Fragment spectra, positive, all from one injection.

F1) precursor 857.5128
- 67.0542,6 [C5H7+]
- 71.0843,5
- 135.1174,6 [C10H15+]
- 164.0306,4
- 239.2359,8 [C16H31O+]
- 242.9242,15
- 280.0910,11 [C12H17NaO6+•]
- 283.0193,100
- 283.0702,2
- 519.4761,3
- 575.5000,12
- 576.4987,3
- 597.4998,11
- 857.5132,9 [C43H79NaO13P+ (precursor)]
Interpretation: Likely the lipid PI 34:2 (C43H79O13P, [M+Na]+). Confidence 0.72. Eluted at 14.4 min.

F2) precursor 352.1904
- 67.0532,43 [C5H7+]
- 93.0688,49 [C7H9+]
- 95.0850,62 [C7H11+]
- 102.0465,38 [C8H6+•]
- 103.0528,63
- 107.0856,18 [C8H11+]
- 115.0542,50 [C9H7+]
- 115.0864,2
- 129.0700,7 [C10H9+]
- 141.0671,29
- 171.0658,38
- 179.1210,4
- 198.0546,7 [C12H8NO2+]
- 198.1616,15
- 199.0628,30 [C12H9NO2+•]
- 200.0683,55
- 207.0808,18 [C15H11O+]
- 212.0711,100 [C13H10NO2+]
- 216.0659,88 [C12H10NO3+]
- 216.1180,2
- 224.0671,17
- 225.0843,6
- 226.0838,16
- 238.0857,18 [C15H12NO2+]
- 240.1011,23 [C15H14NO2+]
- 254.1159,43 [C16H16NO2+ (loss of C6H10O)]
- 254.7230,9
- 264.0987,65
- 264.1465,4
- 278.1185,18 [C18H16NO2+ (loss of C4H10O)]
- 280.1430,27
Interpretation: Tentative composition C22H26NO3+. A better scan would help confirm this. Confidence 0.89. Eluted at 14.5 min.

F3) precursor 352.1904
- 71.0572,10
- 80.9208,12
- 154.0647,18 [C11H8N+]
- 155.0854,11 [C12H11+]
- 201.0820,3
- 210.0898,12 [C14H12NO+]
- 216.0653,100 [C12H10NO3+]
- 216.2740,18
- 230.0809,64 [C13H12NO3+]
- 230.1539,2
- 239.0937,10 [C15H13NO2+•]
- 241.1093,16 [C15H15NO2+•]
- 241.1774,3
- 258.1072,10
- 270.1120,19 [C16H16NO3+ (loss of C6H10)]
- 279.1255,9
- 296.1290,17 [C18H18NO3+ (loss of C4H8)]
- 296.1658,2
- 335.1828,6
- 352.1886,95 [C22H26NO3+ (precursor)]
Interpretation: Tentative composition C22H26NO3+. Confidence 0.55. Eluted at 14.5 min.
Chance of each structure for C22H25NO3 [M+H]+: Leporin B, CC=CC1Oc2c(-c3ccccc3)cn(O)c(=O)c2C2C(C)CCCC12 (13%) | C=C(C)C1CCC(C)=CC1c1c(O)cc(-c2ccc(OC)nc2)cc1O (5%) | C=C(C)C1CCC(C)=CC1c1c(O)cc(-c2cccnc2OC)cc1O (5%) | C=C(C)C1CCC(C)=CC1c1c(O)cc(-c2ccn(C)c(=O)c2)cc1O (4%) | not listed (73%)

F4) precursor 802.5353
- 57.0695,2
- 67.0532,5 [C5H7+]
- 81.0697,4 [C6H9+]
- 86.0959,27 [C5H12N+]
- 93.0706,5 [C7H9+]
- 95.0842,5
- 123.1146,3
- 131.0843,4
- 146.9812,100 [C2H5NaO4P+]
- 187.1498,3
- 463.2205,4
- 465.2395,3
- 597.4891,14
- 619.4696,71
- 620.4682,3
- 675.3656,3
- 743.4617,15 [C41H69NaO8P+ (loss of C3H9N)]
- 744.4621,2
Interpretation: Tentative composition C44H78NNaO8P+. Class: Glycerophospholipids. Confidence 0.78. Eluted at 14.6 min.

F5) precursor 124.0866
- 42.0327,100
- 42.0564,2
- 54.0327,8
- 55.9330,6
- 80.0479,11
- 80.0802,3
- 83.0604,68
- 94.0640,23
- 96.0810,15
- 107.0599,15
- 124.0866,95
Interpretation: Composition C6H10N3+; not identified further. A better scan would help confirm this. Eluted at 14.6 min.

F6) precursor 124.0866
- 41.0377,20 [C3H5+ (loss of C3H5N3)]
- 42.0332,100 [C2H4N+ (loss of C4H6N2)]
- 42.0584,5
- 66.0337,21 [C4H4N+ (loss of C2H6N2)]
Interpretation: Ion C6H10N3+, likely [M+H]+ of C6H9N3; structure open. Confidence 0.85. Eluted at 14.6 min.
Chance of each structure for C6H9N3 [M+H]+: 2-amino-4,6-dimethylpyrimidine, Cc1cc(C)nc(N)n1 (26%) | 2,5-dimethylpyrimidin-4-amine, Cc1ncc(C)c(N)n1 (6%) | not listed (68%)

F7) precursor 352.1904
- 55.0164,46
- 55.0249,14
- 70.0651,9 [C4H8N+]
- 120.0432,4 [C7H6NO+]
- 141.0710,14
- 143.0487,15 [C10H7O+]
- 146.9567,13
- 170.0598,22 [C11H8NO+]
- 171.0664,21
- 179.0845,24 [C14H11+]
- 188.0689,48
- 196.0757,29 [C13H10NO+]
- 198.0512,64
- 198.0804,4
- 199.0628,100 [C12H9NO2+•]
- 199.1356,2
- 200.0705,65 [C12H10NO2+]
- 200.7872,13
- 201.0783,33 [C12H11NO2+•]
- 212.0686,71
- 216.0651,49 [C12H10NO3+]
- 216.1010,4 [C13H14NO2+]
- 224.0700,30 [C14H10NO2+]
- 225.0769,20 [C14H11NO2+•]
- 226.0870,55 [C14H12NO2+]
- 230.0905,8
- 238.0878,28
- 244.0958,39 [C14H14NO3+]
- 256.1111,3
- 264.0972,15
- 278.1171,54 [C18H16NO2+ (loss of C4H10O)]
- 280.1312,61 [C18H18NO2+ (loss of C4H8O)]
- 292.1322,43 [C19H18NO2+ (loss of C3H8O)]
- 316.1647,10
- 352.1893,34 [C22H26NO3+ (precursor)]
Interpretation: Tentative composition C22H26NO3+. Confidence 0.54. Eluted at 14.7 min.

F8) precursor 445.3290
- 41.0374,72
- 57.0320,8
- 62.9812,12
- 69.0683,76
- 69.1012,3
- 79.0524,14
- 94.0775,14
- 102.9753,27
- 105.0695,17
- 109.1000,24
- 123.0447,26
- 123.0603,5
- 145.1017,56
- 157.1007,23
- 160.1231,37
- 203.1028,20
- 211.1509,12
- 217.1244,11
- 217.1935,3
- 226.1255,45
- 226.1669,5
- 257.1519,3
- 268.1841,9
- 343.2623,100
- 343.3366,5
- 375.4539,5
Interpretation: Composition C28H45O4+; not identified further. A better scan would help confirm this. Eluted at 14.4 min.

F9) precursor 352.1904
- 71.0599,6
- 117.0683,11
- 135.1164,11 [C10H15+]
- 161.0598,4
- 184.9796,4
- 189.1267,4
- 200.0706,15 [C12H10NO2+]
- 215.0913,2
- 216.0661,100 [C12H10NO3+]
- 217.0660,5
- 225.0801,21
- 226.0882,17
- 230.0796,29 [C13H12NO3+]
- 230.8096,2
- 254.0812,10 [C15H12NO3+ (loss of C7H14)]
- 258.1112,2
- 270.1060,5
- 279.1259,16 [C18H17NO2+•]
- 294.1650,3
- 296.1286,6 [C18H18NO3+ (loss of C4H8)]
- 310.1360,3
- 320.1660,26
- 334.1808,6 [C22H24NO2+ (loss of H2O)]
- 352.1913,66 [C22H26NO3+ (precursor)]
Interpretation: Tentative composition C22H26NO3+. Confidence 0.89. Eluted at 14.6 min.

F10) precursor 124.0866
- 42.0329,100 [C2H4N+ (loss of C4H6N2)]
- 43.0281,13
- 66.0322,13
- 80.0461,11
- 82.0533,3
- 91.0539,4
- 107.0717,5
Interpretation: Ion C6H10N3+, likely [M+H]+ of C6H9N3; structure open. Confidence 0.79. Eluted at 14.5 min.
Chance of each structure for C6H9N3 [M+H]+: 2,4,6-trimethyl-1,3,5-triazine, Cc1nc(C)nc(C)n1 (22%) | not listed (78%)

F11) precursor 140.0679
- 41.0383,100 [C3H5+ (loss of C2H6NNaO2)]
- 41.0512,15
- 41.0672,4
- 77.9790,6
Interpretation: Ion C5H11NNaO2+, likely [M+Na]+ of C5H11NO2; structure open. A better scan would help confirm this. Confidence 0.72. Eluted at 14.5 min.
Chance of each structure for C5H11NO2 [M+Na]+: Amyl nitrite, CC(C)CCON=O (13%) | not listed (87%)

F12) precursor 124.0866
- 41.0253,11
- 42.0333,100 [C2H4N+ (loss of C4H6N2)]
- 53.0372,8
- 82.0593,10
- 94.0630,11
Interpretation: Ion C6H10N3+, likely [M+H]+ of C6H9N3; structure open. Confidence 0.80. Eluted at 14.5 min.
Chance of each structure for C6H9N3 [M+H]+: 2,4,6-trimethyl-1,3,5-triazine, Cc1nc(C)nc(C)n1 (22%) | not listed (78%)

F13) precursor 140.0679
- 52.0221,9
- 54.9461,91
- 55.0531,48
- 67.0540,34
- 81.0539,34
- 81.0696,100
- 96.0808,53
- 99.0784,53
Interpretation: Tentative composition C5H11NNaO2+. A better scan would help confirm this. Much of the strong signal is not assigned to this ion. Eluted at 14.5 min.

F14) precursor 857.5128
- 140.0681,10
- 140.0919,1
- 283.0180,26 [C6H13NaO9P+]
- 575.5038,12 [C37H67O4+]
- 575.9006,1
- 597.4796,8
- 597.5416,1
- 598.4848,4
- 825.4537,3
- 853.2231,1
- 853.8474,1
- 855.8597,1
- 857.5172,100 [C43H79NaO13P+ (precursor)]
Interpretation: Ion C43H79NaO13P+, likely [M+Na]+ of C43H79O13P; structure open. Class: Glycerophospholipids. A better scan would help confirm this. Confidence 0.92. Eluted at 14.5 min.

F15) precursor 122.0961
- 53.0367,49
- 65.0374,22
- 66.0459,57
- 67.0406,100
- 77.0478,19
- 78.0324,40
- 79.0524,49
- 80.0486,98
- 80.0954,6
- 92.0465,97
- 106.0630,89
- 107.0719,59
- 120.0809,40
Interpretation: Ion C8H12N+, likely [M+H]+ of C8H11N; structure open. Eluted at 14.5 min.

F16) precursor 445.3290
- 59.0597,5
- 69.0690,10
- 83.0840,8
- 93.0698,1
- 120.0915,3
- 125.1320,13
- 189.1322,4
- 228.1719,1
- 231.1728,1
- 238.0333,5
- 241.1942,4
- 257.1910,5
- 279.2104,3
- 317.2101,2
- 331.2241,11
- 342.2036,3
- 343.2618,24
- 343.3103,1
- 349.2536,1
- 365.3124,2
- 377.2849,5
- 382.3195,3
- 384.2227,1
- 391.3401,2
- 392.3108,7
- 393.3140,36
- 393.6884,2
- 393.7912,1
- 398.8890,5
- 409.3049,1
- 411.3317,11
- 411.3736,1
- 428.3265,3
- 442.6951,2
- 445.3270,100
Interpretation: By mass alone: 125.1320 C9H17+, 69.0690 C5H9+, 59.0597 C2H7N2+. No confident formula. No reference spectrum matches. Eluted at 14.4 min.

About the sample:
Species: Aspergillus section Flavi
Mass spectrometer: Agilent Quadrupole Time-of-Flight LC/MS
Study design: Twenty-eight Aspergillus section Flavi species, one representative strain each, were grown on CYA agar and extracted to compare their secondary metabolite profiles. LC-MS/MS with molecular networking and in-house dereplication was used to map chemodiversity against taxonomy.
Time: 7 days
Material: agar culture plugs
Extract: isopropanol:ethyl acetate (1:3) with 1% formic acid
Medium: Czapek yeast agar (CYA)
Dataset: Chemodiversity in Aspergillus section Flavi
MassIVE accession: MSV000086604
